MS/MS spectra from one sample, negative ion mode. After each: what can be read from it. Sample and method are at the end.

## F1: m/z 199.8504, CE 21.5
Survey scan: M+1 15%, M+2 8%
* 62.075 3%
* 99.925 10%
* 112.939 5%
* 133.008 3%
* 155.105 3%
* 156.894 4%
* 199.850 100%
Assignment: Reads as inorganic or metal-containing ion. Confidence 0.80. Observed at 12.4 min.

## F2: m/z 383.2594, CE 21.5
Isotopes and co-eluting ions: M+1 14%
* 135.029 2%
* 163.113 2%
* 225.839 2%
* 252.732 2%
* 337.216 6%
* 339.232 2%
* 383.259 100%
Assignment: Best ion formula, uncertain: C25H35O3-. Observed at 12.4 min.

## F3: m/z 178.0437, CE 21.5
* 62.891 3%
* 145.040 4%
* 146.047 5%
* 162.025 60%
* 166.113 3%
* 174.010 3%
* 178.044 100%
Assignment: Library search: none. No confident formula. Observed at 12.4 min.

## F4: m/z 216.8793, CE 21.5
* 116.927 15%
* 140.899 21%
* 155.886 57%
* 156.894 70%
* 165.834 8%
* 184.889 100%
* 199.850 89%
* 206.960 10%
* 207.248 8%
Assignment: Reads as inorganic or metal-containing ion. Confidence 0.80. The spectrum may be mixed. Observed at 12.4 min.

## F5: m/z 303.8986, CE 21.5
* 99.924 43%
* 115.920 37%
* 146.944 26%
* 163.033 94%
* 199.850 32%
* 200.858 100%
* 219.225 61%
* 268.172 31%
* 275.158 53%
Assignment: Reads as inorganic or metal-containing ion. Confidence 0.80. Observed at 12.4 min.

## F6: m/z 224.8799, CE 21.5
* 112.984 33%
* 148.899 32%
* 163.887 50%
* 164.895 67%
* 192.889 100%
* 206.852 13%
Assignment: Reads as inorganic or metal-containing ion. Confidence 0.80. Observed at 12.4 min.

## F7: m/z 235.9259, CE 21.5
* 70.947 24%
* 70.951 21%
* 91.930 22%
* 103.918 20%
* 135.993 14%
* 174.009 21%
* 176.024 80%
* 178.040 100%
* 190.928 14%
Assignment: Reads as inorganic or metal-containing ion. A better scan would help confirm this. Confidence 0.78. The spectrum may be mixed. Observed at 12.4 min.

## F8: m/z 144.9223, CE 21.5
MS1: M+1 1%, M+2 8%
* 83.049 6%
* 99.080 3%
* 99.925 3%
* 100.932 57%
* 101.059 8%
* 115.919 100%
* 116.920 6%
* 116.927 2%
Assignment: Reads as inorganic or metal-containing ion. Confidence 0.80. Observed at 12.4 min.

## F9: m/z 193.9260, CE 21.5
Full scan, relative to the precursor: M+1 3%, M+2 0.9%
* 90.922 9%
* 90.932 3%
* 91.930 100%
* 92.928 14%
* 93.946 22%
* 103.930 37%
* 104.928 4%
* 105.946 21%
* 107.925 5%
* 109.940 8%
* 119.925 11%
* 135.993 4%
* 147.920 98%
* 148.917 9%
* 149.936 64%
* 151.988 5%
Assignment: Reads as inorganic or metal-containing ion. Confidence 0.80. Observed at 12.4 min.

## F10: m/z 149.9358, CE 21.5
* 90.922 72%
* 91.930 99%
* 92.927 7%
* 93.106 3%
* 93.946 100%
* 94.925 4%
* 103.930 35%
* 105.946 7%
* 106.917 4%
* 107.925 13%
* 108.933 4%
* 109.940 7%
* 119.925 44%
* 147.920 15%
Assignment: Reads as inorganic or metal-containing ion. Confidence 0.80. Observed at 12.5 min.

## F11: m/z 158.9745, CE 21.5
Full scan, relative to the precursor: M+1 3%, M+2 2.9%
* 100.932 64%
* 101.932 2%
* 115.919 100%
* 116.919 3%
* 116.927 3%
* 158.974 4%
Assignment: Reads as inorganic or metal-containing ion. Confidence 0.80. Observed at 12.5 min.

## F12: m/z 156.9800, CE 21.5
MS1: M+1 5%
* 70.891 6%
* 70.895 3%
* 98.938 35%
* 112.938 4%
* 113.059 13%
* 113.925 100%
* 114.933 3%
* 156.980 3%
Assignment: Reads as inorganic or metal-containing ion. Confidence 0.80. Observed at 12.5 min.

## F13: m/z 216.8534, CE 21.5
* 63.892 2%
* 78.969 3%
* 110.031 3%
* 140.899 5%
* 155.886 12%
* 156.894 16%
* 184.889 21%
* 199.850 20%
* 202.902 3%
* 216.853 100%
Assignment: Reads as inorganic or metal-containing ion. Confidence 0.80. Observed at 12.5 min.

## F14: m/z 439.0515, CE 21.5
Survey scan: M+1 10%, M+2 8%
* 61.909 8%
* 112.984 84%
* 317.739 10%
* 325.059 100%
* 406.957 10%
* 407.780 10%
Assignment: Reads as inorganic or metal-containing ion. Confidence 0.65. Observed at 12.5 min.

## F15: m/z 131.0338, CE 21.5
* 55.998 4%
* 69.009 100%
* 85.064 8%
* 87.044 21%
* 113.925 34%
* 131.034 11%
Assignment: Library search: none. No confident formula. The spectrum may be mixed. Observed at 12.5 min.

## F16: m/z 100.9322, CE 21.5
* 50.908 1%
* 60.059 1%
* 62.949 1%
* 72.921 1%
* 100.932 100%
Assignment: Reads as inorganic or metal-containing ion. Confidence 0.65. Observed at 12.5 min.

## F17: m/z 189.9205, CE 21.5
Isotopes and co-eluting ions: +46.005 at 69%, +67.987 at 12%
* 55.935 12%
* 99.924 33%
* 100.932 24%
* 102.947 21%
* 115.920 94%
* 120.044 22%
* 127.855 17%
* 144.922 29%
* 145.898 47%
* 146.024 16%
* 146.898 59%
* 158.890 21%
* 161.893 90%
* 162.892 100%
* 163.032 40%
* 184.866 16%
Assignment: Reads as inorganic or metal-containing ion. Confidence 0.80. Observed at 12.5 min.

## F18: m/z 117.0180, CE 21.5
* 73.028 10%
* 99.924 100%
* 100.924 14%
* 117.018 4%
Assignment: Reads as inorganic or metal-containing ion. Confidence 0.80. The spectrum may be mixed. Observed at 12.5 min.

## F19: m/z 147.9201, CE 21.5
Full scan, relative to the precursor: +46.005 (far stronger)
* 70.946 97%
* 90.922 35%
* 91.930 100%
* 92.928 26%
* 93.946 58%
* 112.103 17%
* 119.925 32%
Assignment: Reads as inorganic or metal-containing ion. Confidence 0.80. Observed at 12.5 min.

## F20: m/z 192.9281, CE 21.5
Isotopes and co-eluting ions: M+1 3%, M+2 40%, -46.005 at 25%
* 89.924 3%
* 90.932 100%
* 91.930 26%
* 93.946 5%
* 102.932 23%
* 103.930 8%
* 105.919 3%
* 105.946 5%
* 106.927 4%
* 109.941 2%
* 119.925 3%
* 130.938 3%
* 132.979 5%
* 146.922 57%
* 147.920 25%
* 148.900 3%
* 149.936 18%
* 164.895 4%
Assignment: Reads as inorganic or metal-containing ion. Confidence 0.80. Observed at 12.5 min.

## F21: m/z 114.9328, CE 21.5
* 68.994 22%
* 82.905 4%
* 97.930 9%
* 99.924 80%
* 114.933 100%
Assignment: Reads as inorganic or metal-containing ion. A better scan would help confirm this. Confidence 0.78. Observed at 12.5 min.

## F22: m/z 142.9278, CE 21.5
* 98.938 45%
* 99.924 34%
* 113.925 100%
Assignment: Reads as inorganic or metal-containing ion. Confidence 0.80. The spectrum may be mixed. Observed at 12.5 min.

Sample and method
Organism: Solanum lycopersicum
MS platform: Thermo Q Exactive Plus Orbitrap
Treatment: control (no waterlogging)
Strain: Moneymaker
Material: roots
Extract: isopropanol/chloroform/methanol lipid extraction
Method: C30 reversed phase, negative mode
This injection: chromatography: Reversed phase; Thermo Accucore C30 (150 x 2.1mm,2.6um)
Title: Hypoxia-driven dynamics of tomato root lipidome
